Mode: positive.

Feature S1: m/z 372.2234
87.0443:72 [C4H7O2+]  89.0599:422 [C4H9O2+ (*CCOCCO)]  90.0632:43  103.0391:220 [C4H7O3+]  117.0548:999 [C5H9O3+]  133.0861:290 [C6H13O3+ (*CCOCCOCCO)]  161.0811:95 [C7H13O4+]  177.1124:63 [C8H17O4+ (*CCOCCOCCOCCO)]
355.1972:97 [C15H31O9+]
-> [M+NH4]+ of C15H30O9, probably COC(=O)COCCOCCOCCOCCOCCOCCO. It comes off at 211 s.
Chance of each structure for C15H30O9 [M+NH4]+: 0.72 COC(=O)COCCOCCOCCOCCOCCOCCO; 0.05 O=C(O)CCOCCOCCOCCOCCOCCOCCO; 0.23 none of these

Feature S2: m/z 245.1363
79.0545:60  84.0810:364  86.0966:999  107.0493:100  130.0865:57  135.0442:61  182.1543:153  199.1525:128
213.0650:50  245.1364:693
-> By mass alone: 86.0966 C5H12N+, 84.0810 C5H10N+, 79.0545 C6H7+. It comes off at 213 s.

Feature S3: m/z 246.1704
81.0338:101 [C5H5O+]  86.0967:113 [C5H12N+]  87.1000:75  99.0443:999 [C5H7O2+]  100.0759:81 [C5H10NO+]  186.1134:86 [C9H16NO3+]  186.1490:58 [C10H20NO2+]  187.0972:111 [C9H15O4+]
193.0861:53  204.1135:57  211.0971:91  228.0667:50  228.1138:134  246.1711:292 [C12H24NO4+ (precursor)]
-> Best ion formula, uncertain: C12H24NO4+. It comes off at 208 s.

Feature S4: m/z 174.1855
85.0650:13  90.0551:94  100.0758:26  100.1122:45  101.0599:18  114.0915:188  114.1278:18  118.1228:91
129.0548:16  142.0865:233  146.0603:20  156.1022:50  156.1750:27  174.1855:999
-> Likely formula C10H23NO ([M+H]+, ion C10H24NO+). It comes off at 211 s.

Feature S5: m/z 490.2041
84.0446:103 [C4H6NO+]  87.0442:71 [C4H7O2+]  98.0603:70 [C5H8NO+]  116.0708:271 [C5H10NO2+]  126.0552:166 [C6H8NO2+]  130.0500:81 [C5H8NO3+]  133.0863:64 [C6H13O3+]  138.0552:999 [C7H8NO2+]
144.0660:187 [C6H10NO3+]  162.0763:595 [C6H12NO4+]  168.0658:332 [C8H10NO3+]  186.0764:304 [C8H12NO4+]  301.1401:432 [C13H21N2O6+]  329.1349:236 [C14H21N2O7+]
-> Likely formula C20H31N3O11 ([M+H]+, ion C20H32N3O11+). It comes off at 216 s.
Chance of each structure for C20H31N3O11 [M+H]+: 0.13 COC(=O)CCC(NC(=O)C(C)NC(=O)C(C)OC1C(O)C2COC(O2)C1NC(C)=O)C(=O)O (in silico); 0.87 none of these

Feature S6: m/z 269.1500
84.0810:74 [C5H10N+]  94.0652:77 [C6H8N+]  148.1123:718 [C10H14N+]  158.0967:156 [C11H12N+]  175.1232:999 [C11H15N2+]  176.1071:60 [C11H14NO+]  219.1136:68 [C12H15N2O2+]  233.1539:50
237.1238:119 [C12H17N2O3+]  269.1497:87 [C13H21N2O4+ (precursor)]
-> Likely formula C13H20N2O4 ([M+H]+, ion C13H21N2O4+). It comes off at 220 s.
Chance of each structure for C13H20N2O4 [M+H]+: 0.15 COCc1ccc(C=O)n1CCCCC(N)C(=O)O (in silico); 0.05 COC(=O)C(N)CCCCn1c(C=O)ccc1CO (in silico); 0.80 none of these

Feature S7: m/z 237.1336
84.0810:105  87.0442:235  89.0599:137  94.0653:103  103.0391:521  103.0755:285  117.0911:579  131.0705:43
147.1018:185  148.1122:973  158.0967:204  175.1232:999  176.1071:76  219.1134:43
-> By mass alone: 147.1018 C7H15O3+, 117.0911 C6H13O2+, 103.0755 C5H11O2+, 103.0391 C4H7O3+, 94.0653 C6H8N+, 89.0599 C4H9O2+, 87.0442 C4H7O2+, 84.0810 C5H10N+. It comes off at 219 s.

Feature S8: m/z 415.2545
87.0443:49 [C4H7O2+]  89.0599:999 [C4H9O2+]  133.0862:615 [C6H13O3+]  159.0587:60  175.0783:47  177.1125:134 [C8H17O4+]  184.0971:54  261.1261:57
317.1536:305
-> [M+H]+ of C18H38O10; best candidate, uncertain: Nonaethylene glycol, OCCOCCOCCOCCOCCOCCOCCOCCOCCO. It comes off at 209 s.
Chance of each structure for C18H38O10 [M+H]+: 0.63 Nonaethylene glycol, OCCOCCOCCOCCOCCOCCOCCOCCOCCO; 0.37 none of these

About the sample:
Source given for the study: environmental samples
Mass spectrometer: Q Exactive
Run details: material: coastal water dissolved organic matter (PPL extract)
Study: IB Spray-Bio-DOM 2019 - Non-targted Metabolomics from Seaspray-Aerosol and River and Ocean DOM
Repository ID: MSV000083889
